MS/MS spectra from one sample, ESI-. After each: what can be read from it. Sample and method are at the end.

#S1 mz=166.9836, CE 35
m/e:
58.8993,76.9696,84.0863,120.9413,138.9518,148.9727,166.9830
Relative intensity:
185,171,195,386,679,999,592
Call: Reads as inorganic or metal-containing ion. Estimated probability 0.80. Eluted at 1129 s.

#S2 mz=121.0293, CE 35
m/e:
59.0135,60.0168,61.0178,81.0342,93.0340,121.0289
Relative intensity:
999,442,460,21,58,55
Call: Ion C7H5O2-, likely [M-H]- of C7H6O2; structure open. Eluted at 1129 s.

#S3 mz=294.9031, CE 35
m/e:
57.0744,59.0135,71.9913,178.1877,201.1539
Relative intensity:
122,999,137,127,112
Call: Likely salt cluster ion: C4H6O8ClK2-. This scan alone may not settle the call. Estimated probability 0.95. Eluted at 1130 s.

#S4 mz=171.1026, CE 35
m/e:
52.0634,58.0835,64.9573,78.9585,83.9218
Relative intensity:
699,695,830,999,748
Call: Best ion formula, uncertain: C9H15O3-. This scan alone may not settle the call. Some main peaks are unassigned, so the spectrum may be mixed. Eluted at 1130 s.

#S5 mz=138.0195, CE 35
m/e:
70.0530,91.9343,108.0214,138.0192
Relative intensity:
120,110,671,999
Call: Ion C6H4NO3-, likely [M-H]- of C6H5NO3; structure open. Eluted at 1131 s.

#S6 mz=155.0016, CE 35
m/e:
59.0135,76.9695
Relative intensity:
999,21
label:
C2H3O2- (CH4O3S lost),-
Call: Best ion formula, uncertain: C3H7O5S-. The call may need more than this one scan. Estimated probability 0.78. Eluted at 1131 s.
Candidates for C3H8O5S [M-H]-, with the chance of each: LLQ, O=S(=O)(O)CC(O)CO (45%); 2,2-dihydroxypropane-1-sulfonic acid, CC(O)(O)CS(=O)(=O)O (3%); other (52%)

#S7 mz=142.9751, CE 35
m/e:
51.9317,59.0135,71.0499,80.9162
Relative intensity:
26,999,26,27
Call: Best ion formula, uncertain: C2H4ClO5-. This ion alone may not settle the call. Estimated probability 0.61. The spectrum may be mixed. Eluted at 1131 s.

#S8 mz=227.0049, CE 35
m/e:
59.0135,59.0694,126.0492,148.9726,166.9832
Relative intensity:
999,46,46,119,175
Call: Precursor loses C2H4O2 to 166.9832. Formula candidates: C6H11O5S2- 0.18. Eluted at 1131 s.

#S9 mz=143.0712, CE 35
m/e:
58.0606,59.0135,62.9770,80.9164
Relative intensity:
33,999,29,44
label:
-,C2H3O2- (C5H8O lost),-,-
Call: Ion C7H11O3-, likely [M-H]- of C7H12O3; structure open. Estimated probability 0.82. The spectrum may be mixed. Eluted at 1133 s.

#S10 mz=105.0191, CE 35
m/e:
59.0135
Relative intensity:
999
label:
C2H3O2- (CH2O2 lost)
Call: Best ion formula, uncertain: C3H5O4-. Estimated probability 0.89. Eluted at 1133 s.

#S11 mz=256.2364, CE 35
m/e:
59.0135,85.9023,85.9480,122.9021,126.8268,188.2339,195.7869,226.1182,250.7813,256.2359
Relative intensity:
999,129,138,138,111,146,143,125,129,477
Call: The ion is C16H31O2-. What was isolated is the M+1 isotope of that ion. Eluted at 1134 s.

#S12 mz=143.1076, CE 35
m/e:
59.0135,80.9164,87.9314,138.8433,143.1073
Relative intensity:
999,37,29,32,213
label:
C2H3O2- (C6H12 lost),-,-,-,C8H15O2- precursor
Call: Best ion formula, uncertain: C8H15O2-. Estimated probability 0.82. Eluted at 1134 s.

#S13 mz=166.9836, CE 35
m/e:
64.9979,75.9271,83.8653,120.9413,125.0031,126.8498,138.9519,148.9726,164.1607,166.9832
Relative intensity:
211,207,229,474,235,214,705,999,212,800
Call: Precursor loses H2O to 148.9726, C2H4 to 138.9519, C2H6O to 120.9413. Eluted at 1135 s.

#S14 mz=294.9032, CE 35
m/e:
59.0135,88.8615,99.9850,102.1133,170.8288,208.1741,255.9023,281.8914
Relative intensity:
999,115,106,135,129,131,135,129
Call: Likely salt cluster ion: C4H6O8ClK2-. This scan alone may not settle the call. Estimated probability 0.95. Eluted at 1135 s.

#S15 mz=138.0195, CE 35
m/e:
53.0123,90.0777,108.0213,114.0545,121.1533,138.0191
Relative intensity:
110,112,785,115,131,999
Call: Ion C6H4NO3-, likely [M-H]- of C6H5NO3; structure open. Eluted at 1136 s.

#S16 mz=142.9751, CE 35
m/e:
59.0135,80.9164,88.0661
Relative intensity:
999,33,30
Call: Best ion formula, uncertain: C2H4ClO5-. This ion alone may not settle the call. Estimated probability 0.59. The spectrum may be mixed. Eluted at 1136 s.

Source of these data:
Species: Vibrio cholerae
Mass spectrometer: Thermo Fusion Orbitrap
Strain: N16961 background
Method: hilic neg
Material: bacterial cells
This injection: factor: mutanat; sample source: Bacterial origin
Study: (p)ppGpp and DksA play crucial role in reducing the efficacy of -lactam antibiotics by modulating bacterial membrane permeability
